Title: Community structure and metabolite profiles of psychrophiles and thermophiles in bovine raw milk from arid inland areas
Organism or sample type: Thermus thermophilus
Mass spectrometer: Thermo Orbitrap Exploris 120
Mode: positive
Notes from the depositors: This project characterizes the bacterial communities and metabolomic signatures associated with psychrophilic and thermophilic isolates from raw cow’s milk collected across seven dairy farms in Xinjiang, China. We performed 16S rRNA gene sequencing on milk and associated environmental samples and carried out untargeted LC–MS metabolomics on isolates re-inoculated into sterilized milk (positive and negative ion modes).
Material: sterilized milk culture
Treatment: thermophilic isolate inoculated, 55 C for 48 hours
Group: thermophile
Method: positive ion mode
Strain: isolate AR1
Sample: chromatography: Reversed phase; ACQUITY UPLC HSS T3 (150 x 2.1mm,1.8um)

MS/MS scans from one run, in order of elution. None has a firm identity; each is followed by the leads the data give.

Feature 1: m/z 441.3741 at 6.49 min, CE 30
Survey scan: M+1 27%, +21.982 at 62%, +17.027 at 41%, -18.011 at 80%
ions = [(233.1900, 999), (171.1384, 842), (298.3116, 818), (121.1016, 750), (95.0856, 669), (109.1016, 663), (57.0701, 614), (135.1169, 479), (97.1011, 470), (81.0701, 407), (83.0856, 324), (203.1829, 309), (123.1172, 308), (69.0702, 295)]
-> Tentative composition C30H49O2+. (p = 0.64).
Fragment ions: m/z 57.0701 C4H9+; m/z 69.0702 C5H9+; m/z 81.0701 C6H9+; m/z 83.0856 C6H11+; m/z 95.0856 C7H11+; m/z 97.1011 C7H13+; m/z 109.1016 C8H13+; m/z 121.1016 C9H13+; m/z 123.1172 C9H15+; m/z 135.1169 C10H15+; m/z 171.1384 C10H19O2+; m/z 233.1900 C16H25O+

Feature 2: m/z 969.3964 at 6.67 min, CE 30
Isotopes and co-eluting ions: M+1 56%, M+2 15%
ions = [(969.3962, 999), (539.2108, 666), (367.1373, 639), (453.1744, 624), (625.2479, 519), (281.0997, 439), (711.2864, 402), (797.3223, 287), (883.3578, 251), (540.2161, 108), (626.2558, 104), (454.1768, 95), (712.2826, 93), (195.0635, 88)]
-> Likely formula C44H66O22 ([M+Na]+, ion C44H66NaO22+). (p = 0.83).
Fragment ions: m/z 195.0635 C8H12NaO4+; m/z 281.0997 C12H18NaO6+; m/z 367.1373 C16H24NaO8+; m/z 453.1744 C20H30NaO10+; m/z 539.2108 C24H36NaO12+; m/z 712.2826 C30H48O19+•; m/z 969.3962 C44H66NaO22+ precursor
Chance of each structure for C44H66O22 [M+Na]+: CC1CC(=O)OC(C)CC(=O)OC(C)CC(=O)OC(C)CC(=O)OC(C)CC(=O)OC(C)CC(=O)OC(C)CC(=O)OC(C)CC(=O)OC(C)CC(=O)OC(C)CC(=O)OC(C)CC(=O)O1 (in silico): 18%; not listed: 82%

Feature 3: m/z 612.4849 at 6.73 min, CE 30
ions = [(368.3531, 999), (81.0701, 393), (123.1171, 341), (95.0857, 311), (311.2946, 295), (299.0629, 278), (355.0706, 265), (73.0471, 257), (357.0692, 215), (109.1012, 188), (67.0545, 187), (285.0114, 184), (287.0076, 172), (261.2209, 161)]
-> Small ions: 123.1171 C9H15+, 109.1012 C8H13+, 95.0857 C7H11+, 81.0701 C6H9+, 67.0545 C5H7+. The spectrum may be mixed.

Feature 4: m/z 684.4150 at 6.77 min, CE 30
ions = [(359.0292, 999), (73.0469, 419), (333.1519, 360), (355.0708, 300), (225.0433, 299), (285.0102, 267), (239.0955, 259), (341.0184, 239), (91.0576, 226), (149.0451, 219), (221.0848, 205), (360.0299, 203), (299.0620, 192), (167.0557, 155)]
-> Likely multiply charged ion. This ion alone may not settle the call. (p = 0.90) The spectrum may be mixed.

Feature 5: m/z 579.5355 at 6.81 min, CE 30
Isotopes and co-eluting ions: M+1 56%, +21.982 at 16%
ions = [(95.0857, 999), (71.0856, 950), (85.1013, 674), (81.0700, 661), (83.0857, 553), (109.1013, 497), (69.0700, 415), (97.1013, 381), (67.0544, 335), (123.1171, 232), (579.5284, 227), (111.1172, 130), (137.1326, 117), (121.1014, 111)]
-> Likely formula C37H72O5 ([M+H-H2O]+, ion C37H71O4+). Likely class: Glycerolipids. (p = 0.83).
Fragment ions: m/z 67.0544 C5H7+; m/z 69.0700 C5H9+; m/z 71.0856 C5H11+; m/z 81.0700 C6H9+; m/z 83.0857 C6H11+; m/z 85.1013 C6H13+; m/z 95.0857 C7H11+; m/z 97.1013 C7H13+; m/z 109.1013 C8H13+; m/z 111.1172 C8H15+; m/z 121.1014 C9H13+; m/z 123.1171 C9H15+; m/z 137.1326 C10H17+

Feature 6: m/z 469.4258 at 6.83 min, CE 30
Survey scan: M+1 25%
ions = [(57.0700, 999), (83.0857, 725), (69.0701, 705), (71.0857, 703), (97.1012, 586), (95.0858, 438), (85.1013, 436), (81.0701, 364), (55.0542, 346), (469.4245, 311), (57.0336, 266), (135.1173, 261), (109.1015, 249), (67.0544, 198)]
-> Likely the lipid MG 26:1 (C29H56O4, [M+H]+). (p = 0.84).
Fragment ions: m/z 55.0542 C4H7+; m/z 57.0336 C3H5O+; m/z 57.0700 C4H9+; m/z 67.0544 C5H7+; m/z 69.0701 C5H9+; m/z 71.0857 C5H11+; m/z 81.0701 C6H9+; m/z 83.0857 C6H11+; m/z 85.1013 C6H13+; m/z 95.0858 C7H11+; m/z 97.1012 C7H13+; m/z 109.1015 C8H13+; m/z 135.1173 C10H15+; m/z 469.4245 C29H57O4+ precursor

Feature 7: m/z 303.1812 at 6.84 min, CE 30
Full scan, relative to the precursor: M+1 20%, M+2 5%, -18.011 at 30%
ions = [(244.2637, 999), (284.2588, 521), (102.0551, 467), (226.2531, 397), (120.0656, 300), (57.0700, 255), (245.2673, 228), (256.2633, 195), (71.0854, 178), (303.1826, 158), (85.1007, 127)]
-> Small ions: 102.0551 C4H8NO2+, 85.1007 C6H13+, 71.0854 C5H11+, 57.0700 C4H9+.

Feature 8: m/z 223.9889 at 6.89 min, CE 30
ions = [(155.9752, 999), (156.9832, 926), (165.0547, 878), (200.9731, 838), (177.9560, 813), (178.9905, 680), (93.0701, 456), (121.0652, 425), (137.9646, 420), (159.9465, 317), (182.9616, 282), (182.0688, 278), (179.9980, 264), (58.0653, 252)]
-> Likely inorganic or metal-containing ion. (p = 0.80)

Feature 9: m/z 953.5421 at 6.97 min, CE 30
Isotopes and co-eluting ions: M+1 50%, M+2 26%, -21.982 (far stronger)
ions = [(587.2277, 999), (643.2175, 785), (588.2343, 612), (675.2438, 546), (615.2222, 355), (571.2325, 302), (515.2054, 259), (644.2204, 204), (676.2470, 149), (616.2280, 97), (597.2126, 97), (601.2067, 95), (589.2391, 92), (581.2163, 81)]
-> Tentative composition C56H74N4NaO8+. This ion alone may not settle the call. (p = 0.76).
Fragment ions: m/z 597.2126 C34H30N4NaO5+; m/z 601.2067 C33H30N4NaO6+; m/z 615.2222 C34H32N4NaO6+; m/z 643.2175 C35H32N4NaO7+

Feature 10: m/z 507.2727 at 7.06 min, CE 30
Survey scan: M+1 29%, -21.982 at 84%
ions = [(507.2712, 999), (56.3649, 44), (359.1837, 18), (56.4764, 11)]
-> The ion is C29H40NaO6+. This ion alone may not settle the call.

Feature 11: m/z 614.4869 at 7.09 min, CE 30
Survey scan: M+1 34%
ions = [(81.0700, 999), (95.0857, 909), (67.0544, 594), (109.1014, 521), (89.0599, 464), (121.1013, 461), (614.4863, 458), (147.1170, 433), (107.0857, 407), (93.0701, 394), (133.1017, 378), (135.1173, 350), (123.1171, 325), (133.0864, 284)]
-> Tentative composition C39H65O5+.

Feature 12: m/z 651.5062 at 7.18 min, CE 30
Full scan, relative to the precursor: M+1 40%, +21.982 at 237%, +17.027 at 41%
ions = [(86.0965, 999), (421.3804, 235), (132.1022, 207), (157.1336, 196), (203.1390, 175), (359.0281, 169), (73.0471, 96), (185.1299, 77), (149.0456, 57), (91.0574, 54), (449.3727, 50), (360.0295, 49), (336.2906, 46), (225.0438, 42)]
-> Tentative composition C36H67N4O6+. (p = 0.66).
Fragment ions: m/z 86.0965 C5H12N+; m/z 132.1022 C6H14NO2+; m/z 157.1336 C8H17N2O+; m/z 203.1390 C9H19N2O3+; m/z 336.2906 C21H38NO2+; m/z 421.3804 C26H49N2O2+

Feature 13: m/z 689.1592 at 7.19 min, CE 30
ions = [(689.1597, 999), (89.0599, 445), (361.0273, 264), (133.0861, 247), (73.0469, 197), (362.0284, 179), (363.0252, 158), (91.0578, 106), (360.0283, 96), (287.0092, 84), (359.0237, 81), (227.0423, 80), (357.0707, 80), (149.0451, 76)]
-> Small ions: 133.0861 C6H13O3+, 89.0599 C4H9O2+. Often a marker: 133.0861 (polyethylene glycol unit), 89.0599 (polyethylene glycol unit); isomers are possible. The spectrum may be mixed.

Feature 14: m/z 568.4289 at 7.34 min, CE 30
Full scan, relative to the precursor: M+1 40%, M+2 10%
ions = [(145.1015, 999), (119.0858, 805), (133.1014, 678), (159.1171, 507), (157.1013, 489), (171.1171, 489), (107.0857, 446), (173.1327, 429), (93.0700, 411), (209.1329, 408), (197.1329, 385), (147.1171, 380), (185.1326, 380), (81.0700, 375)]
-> Small ions: 173.1327 C13H17+, 171.1171 C13H15+, 159.1171 C12H15+, 157.1013 C12H13+, 147.1171 C11H15+, 145.1015 C11H13+, 133.1014 C10H13+, 119.0858 C9H11+, 107.0857 C8H11+, 93.0700 C7H9+, 81.0700 C6H9+. Candidate ion formulas, none certain: C36H59NO2P+ (score 0.30, explains 100%).

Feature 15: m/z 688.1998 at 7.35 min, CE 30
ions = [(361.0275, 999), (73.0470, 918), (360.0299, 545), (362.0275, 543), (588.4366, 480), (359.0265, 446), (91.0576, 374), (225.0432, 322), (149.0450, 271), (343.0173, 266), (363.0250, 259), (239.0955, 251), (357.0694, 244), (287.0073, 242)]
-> Small ions: 149.0450 C5H9O5+. The spectrum may be mixed.

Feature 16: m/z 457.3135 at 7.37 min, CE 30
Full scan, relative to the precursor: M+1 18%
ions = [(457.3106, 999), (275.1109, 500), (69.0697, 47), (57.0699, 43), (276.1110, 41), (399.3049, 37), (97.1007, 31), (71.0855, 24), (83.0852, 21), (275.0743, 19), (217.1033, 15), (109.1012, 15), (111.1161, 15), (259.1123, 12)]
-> Small ions: 69.0697 C5H9+, 57.0699 C4H9+. Candidate ion formulas, none certain: C23H46NaO7+ (score 0.10, explains 57%).

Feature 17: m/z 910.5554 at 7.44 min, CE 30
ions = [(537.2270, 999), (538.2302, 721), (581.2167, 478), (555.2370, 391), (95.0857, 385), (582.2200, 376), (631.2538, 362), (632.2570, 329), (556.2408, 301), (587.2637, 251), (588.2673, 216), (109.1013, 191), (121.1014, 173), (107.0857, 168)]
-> Small ions: 121.1014 C9H13+, 109.1013 C8H13+, 107.0857 C8H11+, 95.0857 C7H11+. The spectrum may be mixed.

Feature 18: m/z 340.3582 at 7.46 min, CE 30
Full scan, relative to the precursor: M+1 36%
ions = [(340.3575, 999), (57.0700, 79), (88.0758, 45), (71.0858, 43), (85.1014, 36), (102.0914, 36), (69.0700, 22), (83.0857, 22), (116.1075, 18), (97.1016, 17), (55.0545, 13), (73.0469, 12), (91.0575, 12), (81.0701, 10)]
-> Likely formula C22H45NO ([M+H]+, ion C22H46NO+). (p = 0.78).
Fragment ions: m/z 55.0545 C4H7+; m/z 57.0700 C4H9+; m/z 69.0700 C5H9+; m/z 71.0858 C5H11+; m/z 81.0701 C6H9+; m/z 83.0857 C6H11+; m/z 85.1014 C6H13+; m/z 88.0758 C4H10NO+; m/z 97.1016 C7H13+; m/z 102.0914 C5H12NO+; m/z 116.1075 C6H14NO+; m/z 340.3575 C22H46NO+ precursor
Chance of each structure for C22H45NO [M+H]+: Docosanamide, CCCCCCCCCCCCCCCCCCCCCC(N)=O: 34%; not listed: 66%

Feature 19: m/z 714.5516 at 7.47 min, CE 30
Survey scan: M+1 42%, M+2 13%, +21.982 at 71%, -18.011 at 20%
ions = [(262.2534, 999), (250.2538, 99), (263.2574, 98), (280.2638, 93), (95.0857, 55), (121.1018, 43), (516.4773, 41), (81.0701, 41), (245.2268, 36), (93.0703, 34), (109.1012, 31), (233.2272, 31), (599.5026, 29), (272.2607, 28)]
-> Tentatively the lipid HexCer 34:2;O3 (C40H75NO9, [M+H]+). (p = 0.64).
Fragment ions: m/z 81.0701 C6H9+; m/z 95.0857 C7H11+; m/z 121.1018 C9H13+; m/z 250.2538 C17H32N+; m/z 262.2534 C18H32N+; m/z 280.2638 C18H34NO+; m/z 516.4773 C34H62NO2+

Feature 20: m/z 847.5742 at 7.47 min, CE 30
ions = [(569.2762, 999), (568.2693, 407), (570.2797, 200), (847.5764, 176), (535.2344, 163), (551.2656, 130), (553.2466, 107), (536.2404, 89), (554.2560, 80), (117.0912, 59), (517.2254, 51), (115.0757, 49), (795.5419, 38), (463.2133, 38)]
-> [M+H]+ of C53H74N4O5; a weak lead is COC(=O)C1C(=O)c2c3[nH]c(c2C)C=c2[nH]c(c(C)c2C)=Cc2[nH]c(c(C)c2C)C=C2NC(=C31)C(CCC(=O)OCC=C(C)CCCC(C)CCCC(C)CCCC(C)C)C2C or something close to it. (p = 0.50) The spectrum may be mixed.
Fragment ions: m/z 115.0757 C6H11O2+; m/z 117.0912 C6H13O2+; m/z 535.2344 C32H31N4O4+; m/z 551.2656 C33H35N4O4+; m/z 553.2466 C32H33N4O5+; m/z 568.2693 C33H36N4O5+•; m/z 569.2762 C33H37N4O5+; m/z 847.5764 C53H75N4O5+ precursor

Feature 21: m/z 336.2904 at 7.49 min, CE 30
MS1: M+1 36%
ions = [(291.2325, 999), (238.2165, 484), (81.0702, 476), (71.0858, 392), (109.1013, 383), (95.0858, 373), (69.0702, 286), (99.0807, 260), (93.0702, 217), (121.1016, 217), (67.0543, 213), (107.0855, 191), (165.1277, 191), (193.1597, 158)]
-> Likely formula C21H37NO2 ([M+H]+, ion C21H38NO2+). (p = 0.70).
Fragment ions: m/z 67.0543 C5H7+; m/z 69.0702 C5H9+; m/z 71.0858 C5H11+; m/z 81.0702 C6H9+; m/z 93.0702 C7H9+; m/z 95.0858 C7H11+; m/z 99.0807 C6H11O+; m/z 107.0855 C8H11+; m/z 109.1013 C8H13+; m/z 121.1016 C9H13+; m/z 165.1277 C11H17O+; m/z 193.1597 C13H21O+; m/z 238.2165 C15H28NO+ (loss of C6H10O); m/z 291.2325 C19H31O2+ (loss of C2H7N)

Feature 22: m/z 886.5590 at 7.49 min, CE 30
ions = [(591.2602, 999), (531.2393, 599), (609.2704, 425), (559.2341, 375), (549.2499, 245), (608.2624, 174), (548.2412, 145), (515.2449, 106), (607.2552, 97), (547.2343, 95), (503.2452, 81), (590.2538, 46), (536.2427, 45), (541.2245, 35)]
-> [M+H]+ of C55H72N4O6; a weak lead is Pheophytin-b, C=Cc1c(C)c2cc3nc(c4c5[nH]c(cc6nc(cc1[nH]2)C(C=O)=C6CC)c(C)c5C(=O)C4C(=O)OC)C(CCC(=O)OCC=C(C)CCCC(C)CCCC(C)CCCC(C)C)C3C or something close to it. Likely class: Tetrapyrroles and derivatives. What was isolated is the M+1 isotope of that ion. (p = 0.61)

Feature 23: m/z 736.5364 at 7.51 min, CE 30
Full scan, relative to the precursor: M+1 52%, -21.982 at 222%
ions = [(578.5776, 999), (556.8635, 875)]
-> The ion is C40H75NNaO9+. This ion alone may not settle the call. Some main peaks are unassigned, so the spectrum may be mixed.
